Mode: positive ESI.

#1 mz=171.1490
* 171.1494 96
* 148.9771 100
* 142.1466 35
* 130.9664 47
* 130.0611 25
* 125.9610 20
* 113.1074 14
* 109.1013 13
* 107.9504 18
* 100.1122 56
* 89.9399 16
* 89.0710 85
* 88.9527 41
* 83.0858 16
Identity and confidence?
Small ions: 113.1074 C6H13N2+, 109.1013 C8H13+, 100.1122 C6H14N+, 89.0710 C3H9N2O+, 83.0858 C6H11+. Observed at 8.5 min.

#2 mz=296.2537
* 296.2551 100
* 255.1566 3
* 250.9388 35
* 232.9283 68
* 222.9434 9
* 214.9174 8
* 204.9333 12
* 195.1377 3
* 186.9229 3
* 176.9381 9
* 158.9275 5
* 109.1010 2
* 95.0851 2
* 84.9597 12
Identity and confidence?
Likely inorganic or metal-containing ion. Confidence 0.80. Observed at 8.5 min.

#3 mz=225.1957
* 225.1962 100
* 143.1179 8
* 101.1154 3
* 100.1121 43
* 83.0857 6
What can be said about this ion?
Small ions: 143.1179 C7H15N2O+, 100.1121 C6H14N+, 83.0857 C6H11+. Observed at 8.5 min.

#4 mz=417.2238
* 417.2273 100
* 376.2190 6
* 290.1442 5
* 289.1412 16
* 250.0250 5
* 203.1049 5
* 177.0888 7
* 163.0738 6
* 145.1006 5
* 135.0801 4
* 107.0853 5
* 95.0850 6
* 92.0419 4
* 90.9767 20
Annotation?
Small ions: 145.1006 C11H13+, 107.0853 C8H11+, 95.0850 C7H11+. Observed at 8.5 min.

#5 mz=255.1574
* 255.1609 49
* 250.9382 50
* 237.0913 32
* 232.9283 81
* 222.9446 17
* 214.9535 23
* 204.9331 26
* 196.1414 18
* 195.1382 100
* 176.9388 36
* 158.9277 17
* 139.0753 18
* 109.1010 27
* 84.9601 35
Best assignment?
Small ions: 109.1010 C8H13+. Observed at 8.6 min.

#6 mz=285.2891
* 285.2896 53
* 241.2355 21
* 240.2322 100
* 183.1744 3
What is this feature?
Unknown. Observed at 8.6 min.

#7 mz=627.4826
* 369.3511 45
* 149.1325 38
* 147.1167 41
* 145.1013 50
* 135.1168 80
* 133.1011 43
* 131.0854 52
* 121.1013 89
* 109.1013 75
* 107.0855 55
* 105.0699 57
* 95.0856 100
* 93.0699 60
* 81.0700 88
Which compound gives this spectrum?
Small ions: 149.1325 C11H17+, 147.1167 C11H15+, 145.1013 C11H13+, 135.1168 C10H15+, 133.1011 C10H13+, 131.0854 C10H11+, 121.1013 C9H13+, 109.1013 C8H13+, 107.0855 C8H11+, 105.0699 C8H9+, 95.0856 C7H11+, 93.0699 C7H9+, 81.0700 C6H9+. Observed at 8.7 min.

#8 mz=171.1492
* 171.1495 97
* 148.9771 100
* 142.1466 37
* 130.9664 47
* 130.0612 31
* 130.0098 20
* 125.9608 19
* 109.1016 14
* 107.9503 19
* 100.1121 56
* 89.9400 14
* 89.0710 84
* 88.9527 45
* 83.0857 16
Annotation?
Small ions: 109.1016 C8H13+, 100.1121 C6H14N+, 89.0710 C3H9N2O+, 83.0857 C6H11+. Observed at 8.7 min.

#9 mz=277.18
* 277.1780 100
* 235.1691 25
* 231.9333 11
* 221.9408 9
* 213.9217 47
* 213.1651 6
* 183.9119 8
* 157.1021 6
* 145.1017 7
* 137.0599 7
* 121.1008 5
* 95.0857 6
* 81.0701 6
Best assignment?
Small ions: 145.1017 C11H13+, 121.1008 C9H13+, 95.0857 C7H11+, 81.0701 C6H9+. Observed at 8.8 min.

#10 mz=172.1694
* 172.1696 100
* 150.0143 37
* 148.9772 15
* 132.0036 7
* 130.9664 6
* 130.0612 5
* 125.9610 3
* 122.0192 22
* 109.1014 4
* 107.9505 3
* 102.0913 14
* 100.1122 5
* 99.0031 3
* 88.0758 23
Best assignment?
Small ions: 102.0913 C5H12NO+, 100.1122 C6H14N+, 88.0758 C4H10NO+. Observed at 9.0 min.

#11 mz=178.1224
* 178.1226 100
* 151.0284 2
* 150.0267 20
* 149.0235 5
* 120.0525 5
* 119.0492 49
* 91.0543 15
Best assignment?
Small ions: 91.0543 C7H7+. Observed at 9.0 min.

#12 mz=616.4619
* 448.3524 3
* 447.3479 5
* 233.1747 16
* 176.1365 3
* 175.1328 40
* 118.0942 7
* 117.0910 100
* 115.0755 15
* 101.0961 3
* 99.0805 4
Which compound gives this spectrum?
Small ions: 117.0910 C6H13O2+, 115.0755 C6H11O2+. Observed at 9.1 min.

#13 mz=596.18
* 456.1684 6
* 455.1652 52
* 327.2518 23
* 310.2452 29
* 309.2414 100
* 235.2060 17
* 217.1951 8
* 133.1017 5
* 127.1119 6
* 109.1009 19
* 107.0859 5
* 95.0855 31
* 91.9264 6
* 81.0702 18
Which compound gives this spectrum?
Small ions: 133.1017 C10H13+, 127.1119 C8H15O+, 109.1009 C8H13+, 107.0859 C8H11+, 95.0855 C7H11+, 81.0702 C6H9+. Observed at 9.1 min.

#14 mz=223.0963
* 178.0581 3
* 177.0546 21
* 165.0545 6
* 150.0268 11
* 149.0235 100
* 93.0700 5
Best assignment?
Small ions: 93.0700 C7H9+. Observed at 9.1 min.

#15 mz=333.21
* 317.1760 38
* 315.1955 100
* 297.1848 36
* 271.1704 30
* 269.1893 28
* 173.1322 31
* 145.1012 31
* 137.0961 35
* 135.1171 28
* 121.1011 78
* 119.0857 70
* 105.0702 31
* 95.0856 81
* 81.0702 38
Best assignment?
Small ions: 173.1322 C13H17+, 145.1012 C11H13+, 135.1171 C10H15+, 121.1011 C9H13+, 119.0857 C9H11+, 105.0702 C8H9+, 95.0856 C7H11+, 81.0702 C6H9+. Observed at 9.1 min.

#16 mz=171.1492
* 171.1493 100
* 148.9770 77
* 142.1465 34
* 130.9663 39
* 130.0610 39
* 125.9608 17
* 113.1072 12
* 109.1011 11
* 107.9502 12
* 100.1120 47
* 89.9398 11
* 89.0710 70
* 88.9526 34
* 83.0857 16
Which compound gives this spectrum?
Small ions: 113.1072 C6H13N2+, 109.1011 C8H13+, 100.1120 C6H14N+, 89.0710 C3H9N2O+, 83.0857 C6H11+. Observed at 9.1 min.

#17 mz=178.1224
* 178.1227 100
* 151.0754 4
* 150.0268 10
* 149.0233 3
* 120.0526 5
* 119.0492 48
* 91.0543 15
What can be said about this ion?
Small ions: 91.0543 C7H7+. Observed at 9.1 min.

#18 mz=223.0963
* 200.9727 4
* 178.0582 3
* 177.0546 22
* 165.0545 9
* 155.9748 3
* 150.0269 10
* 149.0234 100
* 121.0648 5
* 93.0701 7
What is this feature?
Small ions: 121.0648 C8H9O+, 93.0701 C7H9+. Observed at 9.2 min.

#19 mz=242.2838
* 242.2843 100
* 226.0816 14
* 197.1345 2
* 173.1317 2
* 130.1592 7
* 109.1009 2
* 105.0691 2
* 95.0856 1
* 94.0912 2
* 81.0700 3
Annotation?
Small ions: 130.1592 C8H20N+. Observed at 9.2 min.

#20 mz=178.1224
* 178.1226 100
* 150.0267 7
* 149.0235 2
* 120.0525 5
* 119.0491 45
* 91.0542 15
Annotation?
Small ions: 91.0542 C7H7+. Observed at 9.2 min.

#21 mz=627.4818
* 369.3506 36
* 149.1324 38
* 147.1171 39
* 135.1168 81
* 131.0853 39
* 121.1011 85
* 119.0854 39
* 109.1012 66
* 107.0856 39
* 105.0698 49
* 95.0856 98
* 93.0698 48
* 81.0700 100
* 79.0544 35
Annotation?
Small ions: 149.1324 C11H17+, 147.1171 C11H15+, 135.1168 C10H15+, 131.0853 C10H11+, 121.1011 C9H13+, 119.0854 C9H11+, 109.1012 C8H13+, 107.0856 C8H11+, 105.0698 C8H9+, 95.0856 C7H11+, 93.0698 C7H9+, 81.0700 C6H9+, 79.0544 C6H7+. Observed at 9.3 min.

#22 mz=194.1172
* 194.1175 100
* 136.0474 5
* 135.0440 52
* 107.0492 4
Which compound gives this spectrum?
Small ions: 107.0492 C7H7O+. Observed at 9.3 min.

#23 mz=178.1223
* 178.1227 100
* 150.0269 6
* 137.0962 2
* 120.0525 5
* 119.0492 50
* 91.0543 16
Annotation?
Small ions: 91.0543 C7H7+. Observed at 9.3 min.

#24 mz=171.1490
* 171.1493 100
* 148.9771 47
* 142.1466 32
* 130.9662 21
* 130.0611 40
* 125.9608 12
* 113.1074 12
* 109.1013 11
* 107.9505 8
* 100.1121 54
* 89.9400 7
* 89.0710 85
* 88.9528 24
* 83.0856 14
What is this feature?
Small ions: 113.1074 C6H13N2+, 109.1013 C8H13+, 100.1121 C6H14N+, 89.0710 C3H9N2O+, 83.0856 C6H11+. Observed at 9.4 min.

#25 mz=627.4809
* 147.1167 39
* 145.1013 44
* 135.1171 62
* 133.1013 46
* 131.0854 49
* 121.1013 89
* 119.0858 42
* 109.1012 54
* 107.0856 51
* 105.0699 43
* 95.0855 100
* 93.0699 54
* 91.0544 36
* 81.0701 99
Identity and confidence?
Small ions: 147.1167 C11H15+, 145.1013 C11H13+, 135.1171 C10H15+, 133.1013 C10H13+, 131.0854 C10H11+, 121.1013 C9H13+, 119.0858 C9H11+, 109.1012 C8H13+, 107.0856 C8H11+, 105.0699 C8H9+, 95.0855 C7H11+, 93.0699 C7H9+, 91.0544 C7H7+, 81.0701 C6H9+. Observed at 9.4 min.

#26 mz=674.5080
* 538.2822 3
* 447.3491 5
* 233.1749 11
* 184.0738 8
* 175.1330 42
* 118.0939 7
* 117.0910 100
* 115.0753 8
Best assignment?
Small ions: 117.0910 C6H13O2+, 115.0753 C6H11O2+. Observed at 9.4 min.

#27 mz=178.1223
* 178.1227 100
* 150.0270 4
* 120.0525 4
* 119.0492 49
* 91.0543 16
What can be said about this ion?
Small ions: 91.0543 C7H7+. Observed at 9.4 min.

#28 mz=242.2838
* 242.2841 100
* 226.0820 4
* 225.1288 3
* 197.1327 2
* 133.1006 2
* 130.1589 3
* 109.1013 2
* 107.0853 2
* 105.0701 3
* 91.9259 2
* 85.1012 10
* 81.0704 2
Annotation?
Small ions: 130.1589 C8H20N+, 85.1012 C6H13+. Observed at 9.4 min.

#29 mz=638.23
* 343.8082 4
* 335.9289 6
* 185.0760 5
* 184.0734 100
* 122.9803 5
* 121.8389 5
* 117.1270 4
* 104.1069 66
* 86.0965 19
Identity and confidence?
Small ions: 104.1069 C5H14NO+, 86.0965 C5H12N+. Observed at 9.5 min.

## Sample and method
Source given for the study: environmental samples
Acquired on: Q Exactive
Preparation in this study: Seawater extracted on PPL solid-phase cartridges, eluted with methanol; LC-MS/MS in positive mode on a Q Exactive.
Method: positive mode
Extract: PPL solid-phase extraction
Material: seawater dissolved organic matter
Study: Marine DOM Hawaii K-Bay Survey
Accession: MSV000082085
